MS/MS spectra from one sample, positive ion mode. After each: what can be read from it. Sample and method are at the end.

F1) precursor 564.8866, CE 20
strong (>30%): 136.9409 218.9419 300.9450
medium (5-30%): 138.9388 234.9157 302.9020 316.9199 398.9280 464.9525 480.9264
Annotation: Reads as inorganic or metal-containing ion. Retention 1103 s.

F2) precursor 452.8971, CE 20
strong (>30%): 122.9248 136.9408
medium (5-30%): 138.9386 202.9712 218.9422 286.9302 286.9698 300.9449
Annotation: Reads as inorganic or metal-containing ion. Retention 1104 s.

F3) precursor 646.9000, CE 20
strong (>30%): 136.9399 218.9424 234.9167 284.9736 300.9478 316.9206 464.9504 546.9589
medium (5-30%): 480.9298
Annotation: Reads as inorganic or metal-containing ion. Retention 1104 s.

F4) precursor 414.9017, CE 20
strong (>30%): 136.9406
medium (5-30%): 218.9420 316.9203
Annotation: Reads as inorganic or metal-containing ion. This scan alone may not settle the call. Retention 1104 s.

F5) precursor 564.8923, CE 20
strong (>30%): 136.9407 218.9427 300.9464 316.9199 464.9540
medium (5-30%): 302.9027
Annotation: Reads as inorganic or metal-containing ion. Retention 1105 s.

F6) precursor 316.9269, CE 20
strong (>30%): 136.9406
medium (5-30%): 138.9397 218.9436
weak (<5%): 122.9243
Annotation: Reads as inorganic or metal-containing ion. Retention 1107 s.

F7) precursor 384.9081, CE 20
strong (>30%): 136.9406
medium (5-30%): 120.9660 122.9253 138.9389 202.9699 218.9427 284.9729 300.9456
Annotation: Reads as inorganic or metal-containing ion. Retention 1107 s.

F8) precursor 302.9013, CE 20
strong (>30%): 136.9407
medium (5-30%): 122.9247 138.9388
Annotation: Reads as inorganic or metal-containing ion. This scan alone may not settle the call. Retention 1107 s.

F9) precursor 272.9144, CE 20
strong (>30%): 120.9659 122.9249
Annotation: Reads as salt cluster ion (C4H3O4F3NaK2+). Retention 1109 s.

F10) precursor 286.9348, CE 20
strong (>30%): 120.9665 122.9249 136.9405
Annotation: Reads as inorganic or metal-containing ion. This scan alone may not settle the call. Retention 1110 s.

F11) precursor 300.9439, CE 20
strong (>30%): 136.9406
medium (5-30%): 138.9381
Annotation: Reads as inorganic or metal-containing ion. Retention 1119 s.

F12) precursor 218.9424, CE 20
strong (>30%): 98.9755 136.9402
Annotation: Reads as inorganic or metal-containing ion. This scan alone may not settle the call. Retention 1122 s.

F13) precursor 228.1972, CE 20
strong (>30%): 95.0852 [C7H11+] 109.1012 [C8H13+]
Annotation: The ion is C13H26NO2+. This scan alone may not settle the call. Retention 1637 s.

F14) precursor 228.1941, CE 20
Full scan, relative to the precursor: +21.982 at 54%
strong (>30%): 67.0534 [C5H7+] 95.0860 [C7H11+] 109.1024 [C8H13+]
Annotation: The ion is C13H26NO2+. This scan alone may not settle the call. Retention 1638 s.

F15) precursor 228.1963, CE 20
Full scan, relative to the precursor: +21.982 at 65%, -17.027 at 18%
strong (>30%): 67.0538 [C5H7+] 95.0859 [C7H11+] 109.1017 [C8H13+]
Annotation: The ion is C13H26NO2+. Retention 1640 s.

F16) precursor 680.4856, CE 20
strong (>30%): 663.4523 [C42H64O4P+] 664.4546 [C41H63NO4P+]
medium (5-30%): 607.3912 [C38H56O4P+]
Annotation: Tentative composition C42H67NO4P+. Retention 1647 s.

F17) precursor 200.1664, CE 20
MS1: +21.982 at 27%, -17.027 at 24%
strong (>30%): 81.0697 [C6H9+] 95.0853 [C7H11+]
Annotation: The ion is C11H22NO2+. This scan alone may not settle the call. Retention 1648 s.

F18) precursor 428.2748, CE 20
strong (>30%): 155.0104 [C3H8O5P+] 313.2715 393.2405 [C19H38O6P+]
Annotation: The ion is C19H43NO7P+. Likely class: Glycerophospholipids. This scan alone may not settle the call. Retention 1651 s.

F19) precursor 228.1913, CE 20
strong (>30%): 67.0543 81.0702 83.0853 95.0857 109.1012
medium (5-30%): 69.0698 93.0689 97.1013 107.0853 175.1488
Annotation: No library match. No confident formula. Retention 1652 s.

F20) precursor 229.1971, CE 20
strong (>30%): 67.0541 [C5H7+] 81.0700 [C6H9+] 83.0858 [C6H11+] 95.0852 [C7H11+] 109.1014 [C8H13+] 175.1488 [C13H19+]
medium (5-30%): 69.0703 [C5H9+] 97.1011 [C7H13+] 123.1179 [C9H15+] 193.1589
Annotation: The ion is C17H25+. This scan alone may not settle the call. Retention 1662 s.

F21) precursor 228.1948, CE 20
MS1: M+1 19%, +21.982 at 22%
strong (>30%): 67.0539 [C5H7+] 81.0697 [C6H9+] 83.0857 [C6H11+] 95.0854 [C7H11+] 109.1015 [C8H13+]
medium (5-30%): 69.0698 [C5H9+] 93.0696 [C7H9+] 97.1016 [C7H13+] 123.1151 175.1483 [C13H19+]
Annotation: The ion is C13H26NO2+. This scan alone may not settle the call. Retention 1678 s.

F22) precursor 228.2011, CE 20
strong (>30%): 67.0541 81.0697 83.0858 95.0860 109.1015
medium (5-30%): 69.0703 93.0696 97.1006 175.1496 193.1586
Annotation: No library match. No confident formula. Retention 1680 s.

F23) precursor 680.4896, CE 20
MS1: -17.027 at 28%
strong (>30%): 663.4512 [C42H64O4P+] 664.4573
medium (5-30%): 607.3956 [C38H56O4P+]
Annotation: Tentative composition C42H67NO4P+. Retention 1680 s.

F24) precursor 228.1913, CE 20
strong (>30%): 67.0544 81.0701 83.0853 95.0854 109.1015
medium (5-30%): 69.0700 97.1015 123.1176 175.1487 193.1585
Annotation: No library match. No confident formula. Retention 1681 s.

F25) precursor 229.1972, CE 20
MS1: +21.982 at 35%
strong (>30%): 67.0538 [C5H7+] 81.0699 [C6H9+] 83.0850 [C6H11+] 95.0853 [C7H11+] 109.1016 [C8H13+]
medium (5-30%): 69.0697 [C5H9+] 97.1013 [C7H13+] 137.0959 175.1485 [C13H19+] 193.1585
Annotation: The ion is C17H25+. This scan alone may not settle the call. Retention 1684 s.

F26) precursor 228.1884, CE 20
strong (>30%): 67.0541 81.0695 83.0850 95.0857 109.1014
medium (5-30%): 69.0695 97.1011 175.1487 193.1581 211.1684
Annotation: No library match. No confident formula. Retention 1688 s.

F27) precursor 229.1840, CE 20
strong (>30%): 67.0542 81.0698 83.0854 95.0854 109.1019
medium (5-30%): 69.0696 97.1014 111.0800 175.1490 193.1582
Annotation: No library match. No confident formula. The spectrum may be mixed. Retention 1697 s.

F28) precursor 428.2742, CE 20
strong (>30%): 155.0116 313.2730 393.2390 [C19H38O6P+]
Annotation: Likely the lipid LPA 16:0 (C19H39O7P, [M+NH4]+). Retention 1700 s.

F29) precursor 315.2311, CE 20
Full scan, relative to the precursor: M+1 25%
strong (>30%): 91.0548 [C7H7+] 193.1220 [C12H17O2+] 297.2782 315.2314 [C21H31O2+ (precursor)]
medium (5-30%): 71.0847 [C5H11+]
Annotation: The ion is C21H31O2+. This scan alone may not settle the call. Retention 1711 s.
Chance of each structure for C21H30O2 [M+H]+: delta9-Tetrahydrocannabinol, CCCCCc1cc(O)c2c(c1)OC(C)(C)C1CCC(C)=CC21: 26% | delta-8-tetrahydrocannabinol, CCCCCc1cc(O)c2c(c1)OC(C)(C)C1CC=C(C)CC21: 7% | Cannabidiol, C=C(C)C1CCC(C)=CC1c1c(O)cc(CCCCC)cc1O: 7% | none of these: 60%

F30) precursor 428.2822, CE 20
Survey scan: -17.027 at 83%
strong (>30%): 155.0109 [C3H8O5P+] 313.2735 393.2394 [C19H38O6P+]
Annotation: The ion is C19H43NO7P+. Likely class: Glycerophospholipids. Retention 1713 s.

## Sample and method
Organism or sample type: Homo sapiens
Mass spectrometer: Bruker Impact II QqTOF
Run details: material: serum; method: HILIC; SeQuant ZIC-pHILIC Column; Bruker Impact II QqTOF; clinical group: compensated NAFLD-related cirrhosis; chromatography: HILIC; SeQuant ZIC-pHILIC Column
Data set: Cirrhosis-related metabolomics study
